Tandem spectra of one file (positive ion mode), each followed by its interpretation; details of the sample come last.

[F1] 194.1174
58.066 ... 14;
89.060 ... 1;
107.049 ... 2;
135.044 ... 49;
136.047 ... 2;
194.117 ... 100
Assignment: [M]+ of C11H16NO2; best candidate, uncertain: (4-carboxyphenyl)methyl-trimethylazanium, C[N+](C)(C)Cc1ccc(C(=O)O)cc1. RT = 8.0 min.
Assigned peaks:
  58.066: C3H8N+ (C8H8O2 lost)
  107.049: C7H7O+ (C4H9NO lost)
  135.044: C8H7O2+ (C3H9N lost)
  194.117: C11H16NO2+ (precursor)
Structure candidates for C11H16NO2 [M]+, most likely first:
  (4-carboxyphenyl)methyl-trimethylazanium, C[N+](C)(C)Cc1ccc(C(=O)O)cc1: 0.58
  (3-carboxyphenyl)methyl-trimethylazanium, C[N+](C)(C)Cc1cccc(C(=O)O)c1: 0.06
  something else: 0.36

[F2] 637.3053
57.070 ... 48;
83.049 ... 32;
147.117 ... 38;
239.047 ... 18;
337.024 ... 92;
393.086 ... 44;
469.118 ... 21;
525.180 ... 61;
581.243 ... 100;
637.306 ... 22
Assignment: Ion formula probably C33H51O8P2+. RT = 8.1 min.
Assigned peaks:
  57.070: C4H9+
  83.049: C5H7O+
  147.117: C11H15+
  239.047: C11H12O4P+
  337.024: C11H15O8P2+
  393.086: C15H23O8P2+
  469.118: C21H27O8P2+ (C12H24 lost)
  525.180: C25H35O8P2+ (C8H16 lost)
  581.243: C29H43O8P2+ (C4H8 lost)
  637.306: C33H51O8P2+ (precursor)
Structure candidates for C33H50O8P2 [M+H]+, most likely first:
  CC(C)(C)c1ccc(OP2(=O)OCC3(CO2)COP(=O)(Oc2ccc(C(C)(C)C)cc2C(C)(C)C)OC3)c(C(C)(C)C)c1: 0.49
  something else: 0.51

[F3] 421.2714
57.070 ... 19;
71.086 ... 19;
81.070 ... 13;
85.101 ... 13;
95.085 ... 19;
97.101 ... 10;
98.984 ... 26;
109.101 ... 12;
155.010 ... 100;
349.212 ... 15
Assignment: Ion formula probably C21H42O6P+. Likely class: Glycerophospholipids. RT = 8.1 min.
Assigned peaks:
  57.070: C4H9+
  71.086: C5H11+
  81.070: C6H9+
  85.101: C6H13+
  95.085: C7H11+
  97.101: C7H13+
  98.984: H4O4P+
  109.101: C8H13+
  155.010: C3H8O5P+
Structure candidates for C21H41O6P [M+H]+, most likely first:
  CPA(18:0/0:0), CCCCCCCCCCCCCCCCCC(=O)OCC1COP(=O)(O)O1: 0.41
  something else: 0.59

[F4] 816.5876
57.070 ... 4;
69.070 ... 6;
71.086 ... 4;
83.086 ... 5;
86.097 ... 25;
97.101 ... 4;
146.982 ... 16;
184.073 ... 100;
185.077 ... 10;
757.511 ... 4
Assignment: Ion formula probably C46H84NNaO7P+. Likely class: Glycerophospholipids. RT = 7.9 min.
Assigned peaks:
  57.070: C4H9+
  69.070: C5H9+
  83.086: C6H11+
  86.097: C5H12N+
  97.101: C7H13+
  146.982: C2H5NaO4P+

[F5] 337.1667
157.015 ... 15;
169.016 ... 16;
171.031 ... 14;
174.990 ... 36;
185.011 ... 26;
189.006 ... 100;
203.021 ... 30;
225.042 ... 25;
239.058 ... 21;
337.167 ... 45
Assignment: Likely metal adduct ion. RT = 7.9 min

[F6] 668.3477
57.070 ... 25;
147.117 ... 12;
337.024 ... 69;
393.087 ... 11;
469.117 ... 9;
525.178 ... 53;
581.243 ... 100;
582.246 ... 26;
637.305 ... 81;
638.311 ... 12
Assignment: Ion formula probably C34H56NO8P2+. This ion alone may not settle the call. RT = 8.1 min.
Assigned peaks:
  57.070: C4H9+
  147.117: C11H15+
  337.024: C11H15O8P2+
  393.087: C15H23O8P2+
  469.117: C21H27O8P2+ (C13H29N lost)
  525.178: C25H35O8P2+ (C9H21N lost)
  581.243: C29H43O8P2+ (C5H13N lost)
  637.305: C33H51O8P2+ (CH5N lost)

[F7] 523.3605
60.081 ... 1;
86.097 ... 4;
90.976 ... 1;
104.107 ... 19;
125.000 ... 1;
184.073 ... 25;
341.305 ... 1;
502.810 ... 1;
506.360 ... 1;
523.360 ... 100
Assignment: By mass alone: 104.107 C5H14NO+, 86.097 C5H12N+. No formula scored well. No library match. RT = 7.9 min

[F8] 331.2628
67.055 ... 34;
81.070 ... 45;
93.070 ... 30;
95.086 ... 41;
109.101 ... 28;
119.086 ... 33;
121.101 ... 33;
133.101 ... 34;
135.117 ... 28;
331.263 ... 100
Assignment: A weak lead: FA 22:4;O, C22H36O3, [M+H-H2O]+. RT = 8.0 min.
Assigned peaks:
  67.055: C5H7+
  81.070: C6H9+
  93.070: C7H9+
  95.086: C7H11+
  109.101: C8H13+
  119.086: C9H11+
  121.101: C9H13+
  133.101: C10H13+ (C12H22O2 lost)
  135.117: C10H15+ (C12H20O2 lost)
  331.263: C22H35O2+ (precursor)

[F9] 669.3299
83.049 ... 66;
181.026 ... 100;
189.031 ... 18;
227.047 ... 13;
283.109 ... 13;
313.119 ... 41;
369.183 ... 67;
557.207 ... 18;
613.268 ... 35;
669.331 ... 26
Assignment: Likely formula C34H54O9P2 ([M+H]+, ion C34H55O9P2+). RT = 8.0 min.
Assigned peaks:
  83.049: C5H7O+
  181.026: C5H10O5P+
  189.031: C7H10O4P+
  227.047: C10H12O4P+
  283.109: C14H20O4P+
  313.119: C15H22O5P+
  369.183: C19H30O5P+
  557.207: C26H39O9P2+ (C8H16 lost)
  613.268: C30H47O9P2+ (C4H8 lost)
  669.331: C34H55O9P2+ (precursor)
Structure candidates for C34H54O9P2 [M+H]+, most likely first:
  COP(=O)(OCC1(CO)COP(=O)(Oc2ccc(C(C)(C)C)cc2C(C)(C)C)OC1)Oc1ccc(C(C)(C)C)cc1C(C)(C)C (in silico): 0.19
  something else: 0.81

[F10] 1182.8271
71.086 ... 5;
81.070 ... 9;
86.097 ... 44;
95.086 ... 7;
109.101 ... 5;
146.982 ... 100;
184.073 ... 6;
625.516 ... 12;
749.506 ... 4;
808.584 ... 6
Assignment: By mass alone: 95.086 C7H11+, 86.097 C5H12N+, 81.070 C6H9+. No formula scored well. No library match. RT = 8.1 min

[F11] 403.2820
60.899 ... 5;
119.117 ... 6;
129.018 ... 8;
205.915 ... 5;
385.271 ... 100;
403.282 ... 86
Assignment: Ion formula probably C23H40NaO4+. RT = 8.0 min.
Assigned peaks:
  129.018: C5H5O4+
  385.271: C23H38NaO3+ (H2O lost)
  403.282: C23H40NaO4+ (precursor)

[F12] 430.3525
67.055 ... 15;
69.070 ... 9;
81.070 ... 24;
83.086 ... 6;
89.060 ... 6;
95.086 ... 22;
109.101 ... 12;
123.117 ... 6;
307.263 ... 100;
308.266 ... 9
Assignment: Composition C24H48NO5+; not identified further. Some main peaks are unassigned, so the spectrum may be mixed. RT = 8.0 min

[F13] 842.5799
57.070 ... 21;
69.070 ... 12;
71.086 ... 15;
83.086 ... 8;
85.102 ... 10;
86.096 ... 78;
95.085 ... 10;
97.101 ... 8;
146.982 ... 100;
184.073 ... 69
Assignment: Ion formula probably C46H87KNNaO6P+. This ion alone may not settle the call. RT = 7.9 min.
Assigned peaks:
  57.070: C4H9+
  69.070: C5H9+
  71.086: C5H11+
  83.086: C6H11+
  85.102: C6H13+
  86.096: C5H12N+
  95.085: C7H11+
  97.101: C7H13+
  146.982: C2H5NaO4P+

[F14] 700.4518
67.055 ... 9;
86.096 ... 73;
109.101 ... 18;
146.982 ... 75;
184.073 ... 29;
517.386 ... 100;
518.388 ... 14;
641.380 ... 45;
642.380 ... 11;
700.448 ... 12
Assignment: Probably PC 27:1;O, C35H68NO9P, as [M+Na]+. RT = 7.9 min.
Assigned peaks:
  67.055: C5H7+
  86.096: C5H12N+
  109.101: C8H13+
  146.982: C2H5NaO4P+
  517.386: C30H54NaO5+ (C5H14NO4P lost)
  641.380: C32H59NaO9P+ (C3H9N lost)
  700.448: C35H68NNaO9P+ (precursor)

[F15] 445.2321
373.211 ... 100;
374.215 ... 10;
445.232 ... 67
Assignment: Ion formula probably C20H39NaO7P+. A better scan would help confirm this. RT = 7.9 min.
Assigned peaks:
  373.211: C17H35NaO5P+ (C3H4O2 lost)
  445.232: C20H39NaO7P+ (precursor)

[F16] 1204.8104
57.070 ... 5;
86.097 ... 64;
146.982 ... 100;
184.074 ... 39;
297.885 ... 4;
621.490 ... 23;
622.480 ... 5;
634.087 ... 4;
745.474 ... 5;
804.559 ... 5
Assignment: By mass alone: 86.097 C5H12N+, 57.070 C4H9+. No formula scored well. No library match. RT = 8.0 min

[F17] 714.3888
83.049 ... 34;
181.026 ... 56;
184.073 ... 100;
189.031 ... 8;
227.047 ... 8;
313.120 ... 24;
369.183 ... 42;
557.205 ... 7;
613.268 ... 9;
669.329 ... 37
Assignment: By mass alone: 83.049 C5H7O+. Candidate ion formulas, none certain: C30H61NNaO16+ (score 0.11, explains 94%). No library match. RT = 8.0 min

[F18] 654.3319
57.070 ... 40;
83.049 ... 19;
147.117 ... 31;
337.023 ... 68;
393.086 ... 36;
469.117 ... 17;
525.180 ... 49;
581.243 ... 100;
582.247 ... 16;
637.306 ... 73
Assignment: [M+NH4]+ of C33H50O8P2; best candidate, uncertain: CC(C)(C)c1ccc(OP2(=O)OCC3(CO2)COP(=O)(Oc2ccc(C(C)(C)C)cc2C(C)(C)C)OC3)c(C(C)(C)C)c1. Likely class: Organic phosphoric acids and derivatives. RT = 8.1 min.
Assigned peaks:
  57.070: C4H9+
  83.049: C5H7O+
  147.117: C11H15+
  337.023: C11H15O8P2+
  393.086: C15H23O8P2+
  469.117: C21H27O8P2+ (C12H27N lost)
  525.180: C25H35O8P2+ (C8H19N lost)
  581.243: C29H43O8P2+ (C4H11N lost)
  637.306: C33H51O8P2+ (NH3 lost)
Structure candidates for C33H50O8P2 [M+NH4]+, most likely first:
  CC(C)(C)c1ccc(OP2(=O)OCC3(CO2)COP(=O)(Oc2ccc(C(C)(C)C)cc2C(C)(C)C)OC3)c(C(C)(C)C)c1: 0.64
  something else: 0.36

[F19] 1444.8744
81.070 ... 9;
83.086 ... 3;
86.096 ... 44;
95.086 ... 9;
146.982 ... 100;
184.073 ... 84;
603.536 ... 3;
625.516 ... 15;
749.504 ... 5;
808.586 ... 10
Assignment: By mass alone: 95.086 C7H11+, 86.096 C5H12N+, 81.070 C6H9+. No formula scored well. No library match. RT = 8.1 min

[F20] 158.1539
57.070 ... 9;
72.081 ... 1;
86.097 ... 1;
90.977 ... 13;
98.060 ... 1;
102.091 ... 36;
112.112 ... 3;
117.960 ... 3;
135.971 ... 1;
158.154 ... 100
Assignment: Likely formula C9H19NO ([M+H]+, ion C9H20NO+). RT = 8.1 min.
Assigned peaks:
  57.070: C4H9+ (C5H11NO lost)
  102.091: C5H12NO+ (C4H8 lost)
  112.112: C7H14N+ (C2H6O lost)
  158.154: C9H20NO+ (precursor)

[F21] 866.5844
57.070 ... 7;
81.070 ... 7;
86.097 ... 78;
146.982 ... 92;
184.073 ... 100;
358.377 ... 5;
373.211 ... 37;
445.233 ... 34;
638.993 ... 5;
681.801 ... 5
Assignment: By mass alone: 86.097 C5H12N+, 81.070 C6H9+, 57.070 C4H9+. No formula scored well. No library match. RT = 7.9 min

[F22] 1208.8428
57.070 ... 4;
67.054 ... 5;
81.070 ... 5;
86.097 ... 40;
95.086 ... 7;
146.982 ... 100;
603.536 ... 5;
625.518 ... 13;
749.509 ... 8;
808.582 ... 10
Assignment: By mass alone: 95.086 C7H11+, 86.097 C5H12N+, 81.070 C6H9+, 67.054 C5H7+. No formula scored well. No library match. RT = 7.9 min

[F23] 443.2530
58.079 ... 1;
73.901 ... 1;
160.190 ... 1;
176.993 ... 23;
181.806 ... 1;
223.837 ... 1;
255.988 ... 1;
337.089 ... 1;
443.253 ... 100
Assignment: Ion formula probably C21H41NaO6P+. Likely class: Glycerophospholipids. RT = 8.1 min.
Assigned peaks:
  176.993: C3H7NaO5P+
  443.253: C21H41NaO6P+ (precursor)

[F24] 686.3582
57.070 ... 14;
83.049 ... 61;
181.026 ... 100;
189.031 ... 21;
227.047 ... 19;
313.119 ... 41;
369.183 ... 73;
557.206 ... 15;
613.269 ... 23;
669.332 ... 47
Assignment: Likely formula C34H54O9P2 ([M+NH4]+, ion C34H58NO9P2+). RT = 8.0 min.
Assigned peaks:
  57.070: C4H9+
  83.049: C5H7O+
  181.026: C5H10O5P+
  189.031: C7H10O4P+
  227.047: C10H12O4P+
  313.119: C15H22O5P+
  369.183: C19H30O5P+
  557.206: C26H39O9P2+ (C8H19N lost)
  613.269: C30H47O9P2+ (C4H11N lost)
  669.332: C34H55O9P2+ (NH3 lost)

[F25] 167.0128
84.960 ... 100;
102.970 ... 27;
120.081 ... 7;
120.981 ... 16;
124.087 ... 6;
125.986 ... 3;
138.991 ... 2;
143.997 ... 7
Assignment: Likely inorganic or metal-containing ion. RT = 8.1 min

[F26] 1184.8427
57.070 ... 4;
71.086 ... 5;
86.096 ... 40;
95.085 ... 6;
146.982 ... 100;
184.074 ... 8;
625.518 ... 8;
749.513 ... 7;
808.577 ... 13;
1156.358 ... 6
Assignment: By mass alone: 95.085 C7H11+, 86.096 C5H12N+. No formula scored well. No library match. RT = 8.1 min

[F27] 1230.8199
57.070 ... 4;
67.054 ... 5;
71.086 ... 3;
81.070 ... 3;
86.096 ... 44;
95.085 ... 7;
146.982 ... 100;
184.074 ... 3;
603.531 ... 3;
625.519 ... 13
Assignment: By mass alone: 95.085 C7H11+, 86.096 C5H12N+, 67.054 C5H7+. No formula scored well. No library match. RT = 8.0 min

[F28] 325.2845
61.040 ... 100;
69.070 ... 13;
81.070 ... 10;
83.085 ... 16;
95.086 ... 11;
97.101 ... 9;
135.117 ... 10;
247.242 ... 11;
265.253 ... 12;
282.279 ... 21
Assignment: Tentatively N-carbamoyloctadec-9-enamide, CCCCCCCCC=CCCCCCCCC(=O)NC(N)=O or a related isomer (C19H36N2O2, [M+H]+). Likely class: Carboximidic acids and derivatives. RT = 8.0 min.
Assigned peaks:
  69.070: C5H9+
  81.070: C6H9+
  83.085: C6H11+
  95.086: C7H11+
  97.101: C7H13+
  135.117: C10H15+ (C9H22N2O2 lost)
  247.242: C18H31+ (CH6N2O2 lost)
  265.253: C18H33O+ (CH4N2O lost)
  282.279: C18H36NO+ (HNCO lost)
Structure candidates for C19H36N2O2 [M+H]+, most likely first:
  N-carbamoyloctadec-9-enamide, CCCCCCCCC=CCCCCCCCC(=O)NC(N)=O: 0.61
  something else: 0.39

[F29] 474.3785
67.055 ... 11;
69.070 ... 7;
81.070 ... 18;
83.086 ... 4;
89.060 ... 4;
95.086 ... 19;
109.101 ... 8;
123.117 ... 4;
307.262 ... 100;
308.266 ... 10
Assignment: Composition C26H52NO6+; not identified further. Possibly formed in the source. Some main peaks are unassigned, so the spectrum may be mixed. RT = 7.9 min

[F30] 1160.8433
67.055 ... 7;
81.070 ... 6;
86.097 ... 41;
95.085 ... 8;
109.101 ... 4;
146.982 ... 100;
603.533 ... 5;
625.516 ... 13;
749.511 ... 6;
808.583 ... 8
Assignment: By mass alone: 95.085 C7H11+, 86.097 C5H12N+, 81.070 C6H9+, 67.055 C5H7+. No formula scored well. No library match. RT = 8.1 min
